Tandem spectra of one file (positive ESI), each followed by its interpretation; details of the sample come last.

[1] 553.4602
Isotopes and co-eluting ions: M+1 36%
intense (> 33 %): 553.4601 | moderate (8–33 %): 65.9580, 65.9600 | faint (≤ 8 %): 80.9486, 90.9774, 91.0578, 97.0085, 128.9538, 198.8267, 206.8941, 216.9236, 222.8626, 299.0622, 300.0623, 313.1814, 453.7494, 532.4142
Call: The ion is C35H62NaO3+. This ion alone may not settle the call. Eluted at 1499 s. CE 27.5.

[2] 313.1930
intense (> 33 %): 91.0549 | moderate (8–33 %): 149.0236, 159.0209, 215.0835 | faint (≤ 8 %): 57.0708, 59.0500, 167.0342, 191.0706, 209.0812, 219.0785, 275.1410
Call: Low-mass fragments fit 91.0549 C7H7+. Commonly read as 91.0549 (benzyl or tropylium), though other structures fit. Candidate ion formulas, none certain: C17H30O3P+, score 0.31. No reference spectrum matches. The spectrum may be mixed. Eluted at 1497 s. CE 27.5.

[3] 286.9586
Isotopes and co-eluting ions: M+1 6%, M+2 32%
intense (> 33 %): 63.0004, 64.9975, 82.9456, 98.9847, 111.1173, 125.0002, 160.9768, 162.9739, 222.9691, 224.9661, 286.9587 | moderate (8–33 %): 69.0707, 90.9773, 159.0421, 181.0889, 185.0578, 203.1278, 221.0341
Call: The ion is C6H13Cl3O4P+. The selected precursor is its M+2 isotope peak. Eluted at 1496 s. CE 27.5.

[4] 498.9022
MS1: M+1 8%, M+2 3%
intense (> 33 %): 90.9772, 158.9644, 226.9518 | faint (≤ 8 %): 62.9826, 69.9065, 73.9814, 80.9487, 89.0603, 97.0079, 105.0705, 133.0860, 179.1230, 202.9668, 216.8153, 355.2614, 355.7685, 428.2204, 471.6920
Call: Likely salt cluster ion: C7H3O10F6Na6+. Eluted at 1497 s. CE 27.5.

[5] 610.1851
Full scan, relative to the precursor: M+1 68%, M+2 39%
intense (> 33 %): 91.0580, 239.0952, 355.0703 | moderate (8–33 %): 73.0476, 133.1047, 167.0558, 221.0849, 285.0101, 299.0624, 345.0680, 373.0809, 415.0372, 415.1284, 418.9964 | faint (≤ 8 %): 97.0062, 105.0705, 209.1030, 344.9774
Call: Likely siloxane background ion. Eluted at 1497 s. CE 27.5.

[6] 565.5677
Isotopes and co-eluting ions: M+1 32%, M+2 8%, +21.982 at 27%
intense (> 33 %): 282.2795 [C18H36NO+], 310.3108 [C20H40NO+] | moderate (8–33 %): 105.0705 [C8H9+], 281.2957 [C18H37N2+], 299.3062 [C18H39N2O+], 309.3266, 327.3374 [C20H43N2O+] | faint (≤ 8 %): 90.8615, 90.9773, 97.0078, 105.8866, 107.9672, 134.9516, 199.8661, 216.9232, 218.9201, 529.9071, 565.5666 [C36H73N2O2+ precursor]
Call: [M+H]+ of C36H72N2O2; probably N-[2-(hexadecanoylamino)ethyl]octadecanamide, CCCCCCCCCCCCCCCCCC(=O)NCCNC(=O)CCCCCCCCCCCCCCC or a near isomer. Class: Fatty Acyls. Eluted at 1497 s. CE 27.5.
Structure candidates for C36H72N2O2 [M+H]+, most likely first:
- N-[2-(hexadecanoylamino)ethyl]octadecanamide, CCCCCCCCCCCCCCCCCC(=O)NCCNC(=O)CCCCCCCCCCCCCCC, p=0.72
- other, p=0.28

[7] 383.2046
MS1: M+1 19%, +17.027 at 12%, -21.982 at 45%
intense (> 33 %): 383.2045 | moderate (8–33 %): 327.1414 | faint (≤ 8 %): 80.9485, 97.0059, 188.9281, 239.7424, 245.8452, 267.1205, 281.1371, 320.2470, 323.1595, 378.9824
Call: The ion is C18H32NaO7+. Eluted at 1499 s. CE 27.5.

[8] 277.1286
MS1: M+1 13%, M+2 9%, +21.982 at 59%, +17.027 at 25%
intense (> 33 %): 157.0498 [C7H9O4+] | moderate (8–33 %): 80.9486, 82.9456, 133.0497 [C5H9O4+], 217.1074 [C10H17O5+ loss of C2H4O2] | faint (≤ 8 %): 57.0707, 62.9826, 90.9773, 97.0084, 105.0187, 129.0186 [C5H5O4+], 140.9594, 149.0234, 157.0134, 171.1381, 185.0446, 203.0914, 209.0809
Call: Likely Triethyl citrate, CCOC(=O)CC(O)(CC(=O)OCC)C(=O)OCC (C12H20O7, [M+H]+). Class: Carboxylic acids and derivatives. Eluted at 1497 s. CE 27.5.
Structure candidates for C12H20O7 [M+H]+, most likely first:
- Triethyl citrate, CCOC(=O)CC(O)(CC(=O)OCC)C(=O)OCC, p=0.88
- other, p=0.12

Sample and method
Sample origin: Homo sapiens
Acquired on: Thermo Q Exactive Orbitrap
Run details: method: hexane phase; reversed phase C18; positive mode; time: day 19; strain: TERT-hWA; treatment: adipogenic differentiation cocktail; extract: hexane phase; material: Adipocyte spheroids
Project: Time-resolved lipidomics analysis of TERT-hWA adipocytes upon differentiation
